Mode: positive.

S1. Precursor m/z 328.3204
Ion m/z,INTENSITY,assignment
55.0547,11,C4H7+
57.0703,13,C4H9+
67.0544,15,C5H7+
69.0701,10,C5H9+
79.0543,25,C6H7+
81.0700,25,C6H9+
83.0856,15,C6H11+
84.9597,114,
89.0597,43,
91.0541,10,C7H7+
93.0698,49,C7H9+
95.0491,9,C6H7O+
95.0855,25,C7H11+
102.9701,21,
105.0700,12,C8H9+
107.0854,44,C8H11+
109.1012,15,C8H13+
119.0857,10,C9H11+
121.1011,18,C9H13+
133.0859,19,
133.1011,23,
135.1169,17,C10H15+
147.1168,13,C11H15+
149.1325,63,C11H17+
150.1360,9,
170.1540,10,C10H20NO+
177.1271,17,
186.2214,28,C12H28N+
188.1644,39,C10H22NO2+
189.1639,22,
190.1665,15,
261.0739,20,
270.0782,22,
282.2780,17,C18H36NO+ loss of C2H6O
283.0862,13,
328.3206,1000,precursor
-> Tentative composition C20H42NO2+. RT = 340 s

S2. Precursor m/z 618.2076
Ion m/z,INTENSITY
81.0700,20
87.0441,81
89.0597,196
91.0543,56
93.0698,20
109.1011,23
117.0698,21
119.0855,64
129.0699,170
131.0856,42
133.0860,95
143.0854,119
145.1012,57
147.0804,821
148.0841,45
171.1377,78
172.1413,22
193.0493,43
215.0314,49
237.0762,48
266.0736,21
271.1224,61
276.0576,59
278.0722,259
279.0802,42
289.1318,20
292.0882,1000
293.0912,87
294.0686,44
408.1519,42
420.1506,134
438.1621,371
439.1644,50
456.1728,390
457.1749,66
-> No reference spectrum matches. No formula scored well. By mass alone: 145.1012 C11H13+, 143.0854 C11H11+, 129.0699 C10H9+, 119.0855 C9H11+, 91.0543 C7H7+, 89.0597 C4H9O2+, 87.0441 C4H7O2+. RT = 324 s

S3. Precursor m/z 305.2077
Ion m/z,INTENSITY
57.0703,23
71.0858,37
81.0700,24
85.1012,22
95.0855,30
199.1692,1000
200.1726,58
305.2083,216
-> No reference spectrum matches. Ranked ion formulas (unconfirmed): C14H29N2O5+ (90% of fragment height). RT = 349 s

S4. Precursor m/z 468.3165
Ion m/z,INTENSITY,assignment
57.0703,139,C4H9+
59.0496,49,C3H7O+
62.9821,37,
67.0547,66,C5H7+
69.0338,39,
69.0703,47,C5H9+
71.0858,88,C5H11+
81.0700,97,C6H9+
85.1011,64,C6H13+
87.0441,442,C4H7O2+
89.0597,198,C4H9O2+
95.0856,71,C7H11+
105.0699,41,C8H9+
107.0856,40,C8H11+
109.1011,56,C8H13+
133.0859,104,
133.1011,86,
151.1116,42,C10H15O+
155.0104,46,
171.1379,1000,C10H19O2+
172.1416,46,
198.9648,120,
249.1463,43,
296.2945,72,C19H38NO+
311.0882,65,
313.2736,61,C19H37O3+
326.3053,147,C20H40NO2+
327.3088,68,
355.0800,52,
356.0833,46,
363.1885,58,
381.1985,96,
392.1595,43,
401.1672,46,
403.1675,42,
409.2203,74,
-> C22H46NO9+; most likely C22H42O9 as [M+NH4]+. No structure assigned. RT = 348 s.
Structure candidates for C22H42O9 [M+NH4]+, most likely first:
  CCCCCCCC(=O)OCCOCCOCCOCCOCCOCCOC(C)=O, p=0.06
  CCCCC(CC)C(=O)OCCOCCOCCOCCOCCOCCOC(C)=O, p=0.06
  CCCCCCCC(=O)OCCOCCOCCOCCOCCOCCC(=O)OC, p=0.04
  not listed, p=0.84

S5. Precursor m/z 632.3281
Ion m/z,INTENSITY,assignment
59.0496,183,C3H7O+
67.0546,122,C5H7+
79.0543,125,C6H7+
81.0701,171,C6H9+
89.0597,347,C4H9O2+
91.0543,188,C7H7+
93.0699,158,C7H9+
95.0491,319,C6H7O+
95.0855,135,C7H11+
105.0699,157,C8H9+
107.0855,122,C8H11+
117.0699,170,C9H9+
119.0854,164,C9H11+
129.0699,211,C10H9+
131.0854,169,C10H11+
133.0858,166,
133.1012,223,
143.0853,203,C11H11+
145.1012,178,C11H13+
149.0601,124,C9H9O2+
155.0856,157,C12H11+
157.1011,163,C12H13+
169.1010,131,C13H13+
171.1169,331,C13H15+
195.1162,128,C15H15+
197.1324,256,C15H17+
237.1165,204,
237.1633,151,C18H21+
255.1742,1000,C18H23O+
261.1159,198,C18H15NO+•
279.1263,721,C18H17NO2+•
297.1367,243,C18H19NO3+•
315.1953,173,C20H27O3+
387.1511,960,C14H27O12+
405.1618,796,C14H29O13+
591.3019,441,C28H47O13+ loss of C2H3N
-> Ion formula C30H50NO13+; adduct and structure open. A better scan would help confirm this. RT = 331 s

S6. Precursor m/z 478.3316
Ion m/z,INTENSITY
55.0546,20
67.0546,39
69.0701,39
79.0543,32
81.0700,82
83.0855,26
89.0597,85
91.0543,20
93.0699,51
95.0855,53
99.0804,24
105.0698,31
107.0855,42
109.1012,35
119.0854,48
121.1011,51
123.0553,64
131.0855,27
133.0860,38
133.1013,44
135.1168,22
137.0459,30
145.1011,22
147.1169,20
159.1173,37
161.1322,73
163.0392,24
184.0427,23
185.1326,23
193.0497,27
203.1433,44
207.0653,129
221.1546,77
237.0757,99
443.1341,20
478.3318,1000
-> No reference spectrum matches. No formula scored well. By mass alone: 161.1322 C12H17+, 159.1173 C12H15+, 147.1169 C11H15+, 145.1011 C11H13+, 135.1168 C10H15+, 131.0855 C10H11+, 123.0553 C6H7N2O+, 121.1011 C9H13+, 119.0854 C9H11+, 109.1012 C8H13+, 107.0855 C8H11+, 105.0698 C8H9+, 99.0804 C6H11O+, 95.0855 C7H11+, 93.0699 C7H9+, 91.0543 C7H7+, 89.0597 C4H9O2+, 83.0855 C6H11+, 81.0700 C6H9+, 79.0543 C6H7+, 69.0701 C5H9+, 67.0546 C5H7+, 55.0546 C4H7+. RT = 297 s

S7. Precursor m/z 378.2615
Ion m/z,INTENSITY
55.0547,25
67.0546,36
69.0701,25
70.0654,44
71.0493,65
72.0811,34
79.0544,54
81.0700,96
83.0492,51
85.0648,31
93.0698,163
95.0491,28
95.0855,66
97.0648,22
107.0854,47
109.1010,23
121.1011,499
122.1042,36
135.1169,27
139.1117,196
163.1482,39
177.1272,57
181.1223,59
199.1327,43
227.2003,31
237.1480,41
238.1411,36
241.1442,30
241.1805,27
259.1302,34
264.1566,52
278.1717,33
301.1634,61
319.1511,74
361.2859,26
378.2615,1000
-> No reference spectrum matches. Ranked ion formulas (unconfirmed): C22H36NO4+ (83% of fragment height). By mass alone: 163.1482 C12H19+, 139.1117 C9H15O+, 135.1169 C10H15+, 121.1011 C9H13+, 107.0854 C8H11+, 95.0855 C7H11+, 95.0491 C6H7O+, 93.0698 C7H9+, 85.0648 C5H9O+, 83.0492 C5H7O+, 81.0700 C6H9+, 79.0544 C6H7+, 72.0811 C4H10N+, 71.0493 C4H7O+, 70.0654 C4H8N+, 67.0546 C5H7+, 55.0547 C4H7+. RT = 296 s

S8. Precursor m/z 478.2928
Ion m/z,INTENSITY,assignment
67.0545,34,
69.0702,39,
79.0543,22,
81.0700,73,C6H9+
84.9596,22,
91.0542,33,
93.0697,39,
95.0855,64,C7H11+
98.0600,23,
105.0699,72,C8H9+
107.0855,35,
109.1012,28,
119.0855,75,C9H11+
121.1011,41,C9H13+
133.1011,58,
147.1166,31,
161.1325,246,C12H17+
203.1795,35,
306.2783,1000,C20H36NO+
307.2816,116,
387.1510,99,
391.1445,77,
405.1617,317,
408.1617,40,
409.1550,231,
410.1608,43,
423.1729,37,
427.1648,27,
428.1764,62,
432.1685,37,
-> [M+H]+ of C23H44NO7P; a weak lead is GP-NAE 18:2, CCCCCC=CCC=CCCCCCCCC(=O)NCCOP(=O)(O)OCC(O)CO or something close to it. RT = 322 s.
Structure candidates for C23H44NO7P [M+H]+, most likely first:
  GP-NAE 18:2, CCCCCC=CCC=CCCCCCCCC(=O)NCCOP(=O)(O)OCC(O)CO, p=0.54
  not listed, p=0.46

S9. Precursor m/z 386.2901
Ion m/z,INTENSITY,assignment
55.0547,45,C4H7+
60.0812,221,C3H10N+
67.0546,156,C5H7+
69.0702,56,C5H9+
81.0700,225,C6H9+
83.0856,248,C6H11+
85.0285,195,C4H5O2+
95.0855,767,C7H11+
96.0888,22,
97.1012,86,C7H13+
109.1012,643,C8H13+
110.1045,24,
123.1167,122,C9H15+
144.1020,64,C7H14NO2+
145.0497,40,C6H9O4+
165.1638,213,C12H21+
183.1743,248,C12H23O+
189.1642,17,
327.2165,45,C18H31O5+ loss of C3H9N
386.2904,1000,precursor
-> C21H40NO5+; most likely C21H39NO5 as [M+H]+. No structure assigned. RT = 335 s

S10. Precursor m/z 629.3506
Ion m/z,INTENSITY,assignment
55.0548,31,
59.0496,60,C3H7O+
67.0546,68,C5H7+
69.0701,56,C5H9+
73.0286,92,C3H5O2+
73.0649,25,
79.0542,29,
80.0545,26,
81.0701,108,C6H9+
83.0855,27,
87.0441,117,C4H7O2+
89.0597,617,C4H9O2+
91.0542,53,C7H7+
93.0698,49,C7H9+
95.0855,146,C7H11+
99.0444,25,
105.0698,28,
107.0854,24,
109.1008,51,C8H13+
119.0855,32,
121.1015,60,C9H13+
123.1167,50,C9H15+
131.0704,54,C6H11O3+
133.0858,426,
159.1163,20,
163.1479,23,
177.1122,73,C8H17O4+
215.1636,24,
225.1848,412,C14H25O2+
241.1796,1000,C14H25O3+
242.1829,242,
629.3453,153,precursor
-> C30H54NaO12+; most likely C30H54O12 as [M+Na]+. No structure assigned. Another ion of the same compound would help confirm this. RT = 301 s

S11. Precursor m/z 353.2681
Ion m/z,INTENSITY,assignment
67.0545,563,C5H7+
69.0701,107,C5H9+
71.0857,93,C5H11+
79.0543,272,C6H7+
81.0700,917,C6H9+
83.0856,102,C6H11+
91.0543,149,C7H7+
93.0699,513,C7H9+
95.0855,965,C7H11+
105.0699,184,C8H9+
107.0855,486,C8H11+
109.1012,474,C8H13+
117.0699,105,C9H9+
119.0855,215,C9H11+
121.1011,513,C9H13+
123.1167,220,C9H15+
131.0855,303,C10H11+
133.1011,187,
135.1167,440,C10H15+
137.1323,115,C10H17+
145.1012,247,C11H13+
147.1168,207,C11H15+
149.1325,410,C11H17+
151.1481,153,C11H19+
159.1168,249,C12H15+
161.1325,206,C12H17+
163.1481,254,C12H19+
173.1324,274,C13H17+
175.1481,134,C13H19+
177.1637,118,C13H21+
187.1481,167,C14H19+
233.1514,99,
243.2104,476,C18H27+
261.2209,1000,C18H29O+ loss of C3H8O3
293.1720,669,
335.2583,138,C21H35O3+ loss of H2O
-> Tentatively the lipid MG 18:3 (C21H36O4, [M+H]+). RT = 345 s

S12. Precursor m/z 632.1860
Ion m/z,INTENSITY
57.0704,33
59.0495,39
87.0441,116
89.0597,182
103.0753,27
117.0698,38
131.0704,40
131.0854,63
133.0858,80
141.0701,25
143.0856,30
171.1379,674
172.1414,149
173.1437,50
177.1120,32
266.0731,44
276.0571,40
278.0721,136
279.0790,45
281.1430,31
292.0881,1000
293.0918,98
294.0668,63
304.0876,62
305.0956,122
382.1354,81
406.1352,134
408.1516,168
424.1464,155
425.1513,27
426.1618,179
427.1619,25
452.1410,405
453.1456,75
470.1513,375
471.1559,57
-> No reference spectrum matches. No formula scored well. By mass alone: 171.1379 C10H19O2+, 131.0854 C10H11+, 89.0597 C4H9O2+, 87.0441 C4H7O2+. RT = 315 s

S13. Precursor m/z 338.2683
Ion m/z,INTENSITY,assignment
55.0546,48,C4H7+
57.0702,57,C4H9+
62.0604,785,C2H8NO+
67.0545,84,C5H7+
69.0702,74,C5H9+
71.0858,237,C5H11+
79.0544,73,C6H7+
81.0700,197,C6H9+
83.0854,52,C6H11+
93.0698,108,C7H9+
95.0855,195,C7H11+
99.0803,211,C6H11O+
107.0856,77,C8H11+
109.1012,82,C8H13+
119.0852,95,C9H11+
121.1010,114,C9H13+
135.1168,107,C10H15+
151.1116,88,C10H15O+
161.1328,65,C12H17+
171.1380,177,C10H19O2+
179.1427,132,C12H19O+
199.1688,54,C12H23O2+
222.1852,232,C14H24NO+
240.1592,50,C13H22NO3+ loss of C7H14
240.1956,272,C14H26NO2+ loss of C6H10O
277.1770,59,
277.2151,54,C18H29O2+ loss of C2H7NO
278.2458,66,
279.1232,89,
279.1924,53,
297.1355,81,
315.1738,95,
320.2582,1000,C20H34NO2+ loss of H2O
321.2632,152,
333.1842,54,
338.2705,141,precursor
-> Probably NAE 18:3;O, C20H35NO3, as [M+H]+. RT = 337 s

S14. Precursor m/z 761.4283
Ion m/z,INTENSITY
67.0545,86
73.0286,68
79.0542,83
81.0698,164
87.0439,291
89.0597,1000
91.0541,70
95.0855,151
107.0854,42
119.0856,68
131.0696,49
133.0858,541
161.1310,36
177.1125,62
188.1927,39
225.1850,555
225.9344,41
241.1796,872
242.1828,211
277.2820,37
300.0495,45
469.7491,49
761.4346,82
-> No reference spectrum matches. No formula scored well. By mass alone: 119.0856 C9H11+, 95.0855 C7H11+, 91.0541 C7H7+, 89.0597 C4H9O2+, 87.0439 C4H7O2+, 81.0698 C6H9+, 79.0542 C6H7+, 73.0286 C3H5O2+, 67.0545 C5H7+. RT = 305 s

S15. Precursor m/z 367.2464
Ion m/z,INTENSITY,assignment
55.0546,104,C4H7+
67.0546,123,C5H7+
69.0701,180,C5H9+
71.0858,191,C5H11+
79.0544,72,C6H7+
81.0700,244,C6H9+
83.0855,87,C6H11+
85.0284,82,C4H5O2+
93.0698,163,C7H9+
95.0855,206,C7H11+
97.1011,95,C7H13+
99.0806,139,C6H11O+
105.0697,92,C8H9+
107.0855,161,C8H11+
109.1011,160,C8H13+
121.1009,119,C9H13+
123.1167,66,C9H15+
125.0959,86,C8H13O+
133.1011,89,
135.1168,90,C10H15+
147.1166,92,C11H15+
159.1162,67,C12H15+
187.1482,72,C14H19+
247.1676,67,
265.1462,105,
266.1503,212,C15H22O4+•
283.1572,384,
284.1610,834,C15H24O5+•
285.1640,193,
293.2108,772,C18H29O3+ loss of C3H6O2
301.1684,264,
302.1713,588,
303.1717,131,
307.1883,290,
320.1827,66,
367.2466,1000,precursor
-> Tentative composition C21H35O5+. RT = 337 s

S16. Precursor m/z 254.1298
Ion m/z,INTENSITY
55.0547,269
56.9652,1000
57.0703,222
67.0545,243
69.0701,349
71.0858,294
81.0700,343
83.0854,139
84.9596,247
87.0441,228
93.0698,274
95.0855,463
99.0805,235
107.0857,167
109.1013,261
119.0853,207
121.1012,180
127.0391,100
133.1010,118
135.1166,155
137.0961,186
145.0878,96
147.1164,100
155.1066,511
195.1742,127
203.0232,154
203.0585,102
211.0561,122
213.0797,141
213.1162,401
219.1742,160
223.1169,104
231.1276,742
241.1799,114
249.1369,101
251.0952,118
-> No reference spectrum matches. No formula scored well. By mass alone: 147.1164 C11H15+, 137.0961 C9H13O+, 135.1166 C10H15+, 121.1012 C9H13+, 119.0853 C9H11+, 109.1013 C8H13+, 107.0857 C8H11+, 99.0805 C6H11O+, 95.0855 C7H11+, 93.0698 C7H9+, 83.0854 C6H11+, 81.0700 C6H9+, 71.0858 C5H11+, 69.0701 C5H9+, 67.0545 C5H7+, 57.0703 C4H9+, 55.0547 C4H7+. RT = 306 s

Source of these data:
Organism: Homo sapiens
Mass spectrometer: Q Exactive
Study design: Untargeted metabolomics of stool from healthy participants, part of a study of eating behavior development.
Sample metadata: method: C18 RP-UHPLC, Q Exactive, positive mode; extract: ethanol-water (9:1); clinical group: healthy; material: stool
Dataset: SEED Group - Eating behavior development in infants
